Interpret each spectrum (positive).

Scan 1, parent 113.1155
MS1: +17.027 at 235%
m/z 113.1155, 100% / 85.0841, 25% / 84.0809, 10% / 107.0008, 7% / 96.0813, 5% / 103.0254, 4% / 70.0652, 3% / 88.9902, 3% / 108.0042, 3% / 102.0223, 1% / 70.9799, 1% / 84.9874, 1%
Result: Composition C7H14N+; not identified further. What was isolated is the M+1 isotope of that ion. tR 10.0 min. Collision energy 30.

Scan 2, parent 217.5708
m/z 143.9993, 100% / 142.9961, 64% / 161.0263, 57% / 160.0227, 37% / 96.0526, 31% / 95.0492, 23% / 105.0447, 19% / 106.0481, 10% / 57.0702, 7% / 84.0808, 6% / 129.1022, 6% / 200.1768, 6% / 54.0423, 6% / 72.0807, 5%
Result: No formula scored well. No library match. tR 10.0 min. Collision energy 30.

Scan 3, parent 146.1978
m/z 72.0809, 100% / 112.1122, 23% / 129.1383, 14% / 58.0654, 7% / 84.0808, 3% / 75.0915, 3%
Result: No formula scored well. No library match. The spectrum may be mixed. tR 10.0 min. Collision energy 30.

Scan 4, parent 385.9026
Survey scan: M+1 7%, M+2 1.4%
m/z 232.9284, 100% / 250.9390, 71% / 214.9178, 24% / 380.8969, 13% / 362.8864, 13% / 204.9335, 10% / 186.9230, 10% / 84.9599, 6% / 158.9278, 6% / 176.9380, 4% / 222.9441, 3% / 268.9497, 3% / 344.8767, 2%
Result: Reads as inorganic or metal-containing ion. tR 10.1 min. Collision energy 30.

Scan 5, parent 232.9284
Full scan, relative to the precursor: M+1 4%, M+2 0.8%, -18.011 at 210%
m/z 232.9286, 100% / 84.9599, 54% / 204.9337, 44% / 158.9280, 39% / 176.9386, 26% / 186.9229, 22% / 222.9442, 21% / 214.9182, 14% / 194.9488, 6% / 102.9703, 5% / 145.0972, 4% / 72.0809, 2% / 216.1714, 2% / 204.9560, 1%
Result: Reads as inorganic or metal-containing ion. tR 10.1 min. Collision energy 30.

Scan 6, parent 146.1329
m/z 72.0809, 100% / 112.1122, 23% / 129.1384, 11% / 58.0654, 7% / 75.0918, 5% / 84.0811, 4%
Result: No formula scored well. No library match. The spectrum may be mixed. tR 10.0 min. Collision energy 30.

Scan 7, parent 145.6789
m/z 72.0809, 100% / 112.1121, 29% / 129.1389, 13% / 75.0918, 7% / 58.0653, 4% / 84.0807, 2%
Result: No formula scored well. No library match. The spectrum may be mixed. tR 10.1 min. Collision energy 30.

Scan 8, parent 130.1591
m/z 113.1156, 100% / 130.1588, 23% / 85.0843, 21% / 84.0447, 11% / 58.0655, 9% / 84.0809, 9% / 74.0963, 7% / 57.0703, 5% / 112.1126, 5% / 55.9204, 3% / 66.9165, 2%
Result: Tentative composition C8H20N+. Some main peaks are unassigned, so the spectrum may be mixed. The spectrum may be mixed. tR 10.1 min. Collision energy 30.

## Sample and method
Sample origin: Arabidopsis thaliana
Acquired on: Thermo Q Exactive HF hybrid Orbitrap
Material: plant tissue
Method: HILIC amide, positive mode
Project: Arabidopsis Nit1 knockout metabolomics
